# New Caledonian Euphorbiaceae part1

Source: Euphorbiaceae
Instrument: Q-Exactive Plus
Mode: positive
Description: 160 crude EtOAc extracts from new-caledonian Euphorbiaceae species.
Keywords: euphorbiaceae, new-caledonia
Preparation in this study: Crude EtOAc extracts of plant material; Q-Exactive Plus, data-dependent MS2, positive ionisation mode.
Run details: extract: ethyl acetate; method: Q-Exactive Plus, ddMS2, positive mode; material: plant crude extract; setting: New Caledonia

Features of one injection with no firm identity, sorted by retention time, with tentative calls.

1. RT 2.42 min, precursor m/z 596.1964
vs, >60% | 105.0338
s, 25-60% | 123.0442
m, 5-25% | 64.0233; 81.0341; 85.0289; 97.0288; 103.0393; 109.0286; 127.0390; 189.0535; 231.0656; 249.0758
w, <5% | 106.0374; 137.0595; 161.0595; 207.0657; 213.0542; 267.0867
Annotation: Low-mass fragments fit 123.0442 C7H7O2+, 103.0393 C4H7O3+, 85.0289 C4H5O2+.

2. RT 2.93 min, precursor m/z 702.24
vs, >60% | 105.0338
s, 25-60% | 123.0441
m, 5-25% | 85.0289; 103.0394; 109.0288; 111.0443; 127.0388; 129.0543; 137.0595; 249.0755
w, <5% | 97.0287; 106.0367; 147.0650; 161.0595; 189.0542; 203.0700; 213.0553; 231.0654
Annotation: Low-mass fragments fit 109.0288 C6H5O2+, 103.0394 C4H7O3+, 85.0289 C4H5O2+.

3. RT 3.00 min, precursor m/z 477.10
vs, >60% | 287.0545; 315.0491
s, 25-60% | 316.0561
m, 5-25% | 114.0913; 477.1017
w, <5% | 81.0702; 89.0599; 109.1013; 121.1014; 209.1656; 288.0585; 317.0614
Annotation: No annotation.

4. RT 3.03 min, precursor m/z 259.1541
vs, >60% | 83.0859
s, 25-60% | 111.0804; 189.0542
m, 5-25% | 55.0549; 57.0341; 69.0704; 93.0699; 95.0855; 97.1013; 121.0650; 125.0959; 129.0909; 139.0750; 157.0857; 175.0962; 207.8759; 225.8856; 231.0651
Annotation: Low-mass fragments fit 83.0859 C6H11+, 57.0341 C3H5O+, 55.0549 C4H7+.

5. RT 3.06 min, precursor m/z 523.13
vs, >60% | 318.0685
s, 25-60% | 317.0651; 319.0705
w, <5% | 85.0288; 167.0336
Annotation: No annotation.

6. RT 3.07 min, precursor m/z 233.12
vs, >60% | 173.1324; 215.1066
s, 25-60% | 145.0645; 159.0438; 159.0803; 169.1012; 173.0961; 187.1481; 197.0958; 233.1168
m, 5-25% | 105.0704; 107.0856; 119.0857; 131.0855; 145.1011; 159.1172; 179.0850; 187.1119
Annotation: No annotation.

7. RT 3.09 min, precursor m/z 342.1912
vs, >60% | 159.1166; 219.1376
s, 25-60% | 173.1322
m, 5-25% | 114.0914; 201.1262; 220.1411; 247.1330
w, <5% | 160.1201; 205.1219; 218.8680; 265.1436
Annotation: Low-mass fragments fit 173.1322 C13H17+.

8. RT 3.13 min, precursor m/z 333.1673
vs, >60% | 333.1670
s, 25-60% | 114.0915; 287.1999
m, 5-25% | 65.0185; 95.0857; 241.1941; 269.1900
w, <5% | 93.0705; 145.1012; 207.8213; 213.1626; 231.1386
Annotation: Low-mass fragments fit 95.0857 C7H11+, 93.0705 C7H9+.

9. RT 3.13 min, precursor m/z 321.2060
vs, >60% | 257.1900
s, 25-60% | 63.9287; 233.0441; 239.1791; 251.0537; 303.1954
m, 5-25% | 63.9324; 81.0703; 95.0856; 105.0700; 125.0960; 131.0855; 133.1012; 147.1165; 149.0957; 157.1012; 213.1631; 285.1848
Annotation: Low-mass fragments fit 157.1012 C12H13+, 95.0856 C7H11+, 81.0703 C6H9+.

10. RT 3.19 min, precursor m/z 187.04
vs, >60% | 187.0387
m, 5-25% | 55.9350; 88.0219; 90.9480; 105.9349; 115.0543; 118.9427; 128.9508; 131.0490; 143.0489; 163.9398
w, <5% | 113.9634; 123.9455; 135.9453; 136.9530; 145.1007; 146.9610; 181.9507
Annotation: Likely inorganic or metal-containing ion.

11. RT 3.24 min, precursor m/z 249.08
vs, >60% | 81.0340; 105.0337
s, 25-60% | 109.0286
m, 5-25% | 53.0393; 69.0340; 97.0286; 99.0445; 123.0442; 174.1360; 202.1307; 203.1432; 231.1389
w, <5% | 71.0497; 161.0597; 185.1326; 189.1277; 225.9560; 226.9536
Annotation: Low-mass fragments fit 81.0340 C5H5O+, 69.0340 C4H5O+, 53.0393 C4H5+.

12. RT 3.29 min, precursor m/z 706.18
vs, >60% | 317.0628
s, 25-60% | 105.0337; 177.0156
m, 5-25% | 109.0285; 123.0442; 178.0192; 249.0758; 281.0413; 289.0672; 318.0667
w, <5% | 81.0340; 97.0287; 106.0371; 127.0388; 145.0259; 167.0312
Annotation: Tentative composition C34H34NaO15+. The selected precursor is its M+1 isotope peak.

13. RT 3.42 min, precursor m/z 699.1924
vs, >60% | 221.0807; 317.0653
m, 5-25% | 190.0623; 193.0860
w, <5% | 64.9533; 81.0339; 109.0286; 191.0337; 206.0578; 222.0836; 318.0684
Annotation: No confident match or formula.

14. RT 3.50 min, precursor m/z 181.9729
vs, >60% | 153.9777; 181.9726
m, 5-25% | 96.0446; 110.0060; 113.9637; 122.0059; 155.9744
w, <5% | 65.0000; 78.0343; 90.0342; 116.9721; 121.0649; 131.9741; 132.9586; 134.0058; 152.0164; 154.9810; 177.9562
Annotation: Unknown.

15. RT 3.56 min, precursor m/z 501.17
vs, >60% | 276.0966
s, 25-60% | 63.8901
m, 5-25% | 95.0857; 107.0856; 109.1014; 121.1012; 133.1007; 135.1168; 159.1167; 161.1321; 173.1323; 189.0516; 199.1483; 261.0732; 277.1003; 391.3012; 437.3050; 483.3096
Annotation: Low-mass fragments fit 173.1323 C13H17+, 109.1014 C8H13+, 95.0857 C7H11+.

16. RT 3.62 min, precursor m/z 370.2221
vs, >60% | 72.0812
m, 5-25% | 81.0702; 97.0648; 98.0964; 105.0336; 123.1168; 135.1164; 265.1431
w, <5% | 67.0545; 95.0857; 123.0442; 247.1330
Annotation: Low-mass fragments fit 98.0964 C6H12N+, 81.0702 C6H9+, 72.0812 C4H10N+.

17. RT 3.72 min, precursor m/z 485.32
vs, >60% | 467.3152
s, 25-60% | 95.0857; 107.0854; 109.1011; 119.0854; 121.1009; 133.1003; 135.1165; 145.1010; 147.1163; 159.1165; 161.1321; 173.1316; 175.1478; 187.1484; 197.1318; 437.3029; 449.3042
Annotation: Low-mass fragments fit 119.0854 C9H11+, 109.1011 C8H13+, 107.0854 C8H11+.

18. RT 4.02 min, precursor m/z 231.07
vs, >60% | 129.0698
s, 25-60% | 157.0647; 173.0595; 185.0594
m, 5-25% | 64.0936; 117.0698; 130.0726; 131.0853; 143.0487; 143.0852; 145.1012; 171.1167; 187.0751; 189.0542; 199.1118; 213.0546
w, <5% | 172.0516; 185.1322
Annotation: Low-mass fragments fit 129.0698 C10H9+, 117.0698 C9H9+.

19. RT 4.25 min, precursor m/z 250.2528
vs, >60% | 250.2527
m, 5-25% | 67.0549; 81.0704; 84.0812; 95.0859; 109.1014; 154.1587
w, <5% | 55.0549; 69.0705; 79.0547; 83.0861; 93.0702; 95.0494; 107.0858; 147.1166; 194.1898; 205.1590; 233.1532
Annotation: Low-mass fragments fit 95.0859 C7H11+, 81.0704 C6H9+, 67.0549 C5H7+.

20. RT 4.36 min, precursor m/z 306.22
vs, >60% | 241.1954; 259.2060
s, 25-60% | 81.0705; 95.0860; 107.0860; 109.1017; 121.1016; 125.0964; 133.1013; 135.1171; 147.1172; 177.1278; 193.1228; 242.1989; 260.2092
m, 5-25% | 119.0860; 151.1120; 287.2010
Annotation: Low-mass fragments fit 109.1017 C8H13+, 107.0860 C8H11+, 95.0860 C7H11+.

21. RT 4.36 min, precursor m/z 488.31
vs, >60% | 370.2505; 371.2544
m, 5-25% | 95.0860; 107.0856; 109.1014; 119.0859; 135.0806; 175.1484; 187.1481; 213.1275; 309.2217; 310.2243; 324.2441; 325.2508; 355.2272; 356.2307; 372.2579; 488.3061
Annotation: Low-mass fragments fit 135.0806 C9H11O+, 107.0856 C8H11+, 95.0860 C7H11+.

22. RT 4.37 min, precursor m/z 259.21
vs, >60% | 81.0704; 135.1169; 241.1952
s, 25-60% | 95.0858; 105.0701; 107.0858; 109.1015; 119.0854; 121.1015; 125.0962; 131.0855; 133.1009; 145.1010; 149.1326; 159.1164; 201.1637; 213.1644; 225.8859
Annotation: Unassigned.

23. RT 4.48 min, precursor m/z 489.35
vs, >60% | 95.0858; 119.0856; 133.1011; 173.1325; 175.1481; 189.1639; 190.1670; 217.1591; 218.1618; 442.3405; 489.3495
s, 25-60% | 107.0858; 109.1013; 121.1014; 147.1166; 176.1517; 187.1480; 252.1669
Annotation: Low-mass fragments fit 173.1325 C13H17+, 119.0856 C9H11+, 95.0858 C7H11+.

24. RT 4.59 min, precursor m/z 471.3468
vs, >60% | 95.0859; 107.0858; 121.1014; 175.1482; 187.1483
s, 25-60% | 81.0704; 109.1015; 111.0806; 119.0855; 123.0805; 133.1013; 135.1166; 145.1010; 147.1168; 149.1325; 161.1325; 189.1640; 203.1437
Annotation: Low-mass fragments fit 109.1015 C8H13+, 107.0858 C8H11+, 95.0859 C7H11+.

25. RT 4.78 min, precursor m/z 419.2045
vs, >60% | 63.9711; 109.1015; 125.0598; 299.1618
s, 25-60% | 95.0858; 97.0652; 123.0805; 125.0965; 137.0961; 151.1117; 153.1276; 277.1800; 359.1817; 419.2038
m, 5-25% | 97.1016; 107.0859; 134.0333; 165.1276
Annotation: Low-mass fragments fit 153.1276 C10H17O+, 109.1015 C8H13+, 97.0652 C6H9O+.
